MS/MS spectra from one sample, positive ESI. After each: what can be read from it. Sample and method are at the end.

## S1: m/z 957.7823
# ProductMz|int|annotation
109.101|5|C8H13+
112.125|5|
121.104|5|
123.119|6|
125.096|7|C8H13O+
141.092|5|C8H13O2+
149.131|5|
181.158|5|C12H21O+
214.972|5|
261.220|6|
263.087|6|
263.227|5|
265.245|6|
265.958|5|
301.226|6|
321.234|7|
337.272|4|
339.279|4|
365.117|5|
601.521|7|C39H69O4+
618.513|4|
626.768|6|
657.504|15|
659.531|14|
660.531|5|
704.740|5|
783.949|5|
882.713|4|
882.762|10|
883.780|7|C59H104NaO3+
900.770|7|
902.756|5|
918.801|7|
954.647|5|
955.236|6|
957.771|100|
Interpretation: Tentative composition C61H106NaO6+. tR 8.6 min.

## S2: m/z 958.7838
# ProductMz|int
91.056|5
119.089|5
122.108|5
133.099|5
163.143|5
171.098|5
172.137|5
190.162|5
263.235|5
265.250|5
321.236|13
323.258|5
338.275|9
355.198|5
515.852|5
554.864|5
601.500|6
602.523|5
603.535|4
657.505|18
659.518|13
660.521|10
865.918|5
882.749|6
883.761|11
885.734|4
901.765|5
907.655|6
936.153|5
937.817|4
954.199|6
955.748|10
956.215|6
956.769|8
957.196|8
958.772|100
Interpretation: Tentative composition C62H104NO6+. tR 8.6 min.

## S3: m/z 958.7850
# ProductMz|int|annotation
94.071|6|
99.084|7|
109.107|6|
111.079|6|C7H11O+
133.102|7|C10H13+
173.138|5|
209.184|5|
231.089|5|
247.241|6|C18H31+
265.138|5|
307.048|5|
321.241|15|C20H33O3+
322.245|6|
323.256|9|C20H35O3+
337.097|5|
365.147|5|C26H21O2+
382.261|5|C21H36NO5+
401.234|5|
490.826|5|
495.307|5|
502.915|5|
544.400|5|C33H54NO5+
578.422|5|C37H56NO4+
591.515|5|C41H67O2+
657.503|8|C41H69O6+
658.515|10|C44H68NO3+
659.522|16|C41H71O6+
660.520|6|C40H70NO6+
705.035|7|
737.589|6|
930.662|4|
930.722|5|
934.912|5|
955.239|4|
955.776|6|
958.773|100|C62H104NO6+ precursor
Interpretation: Tentative composition C62H104NO6+. Estimated probability 0.75. tR 8.6 min.

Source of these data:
Sample origin: Homo sapiens
MS platform: maXis
Material: skin swab
Dataset: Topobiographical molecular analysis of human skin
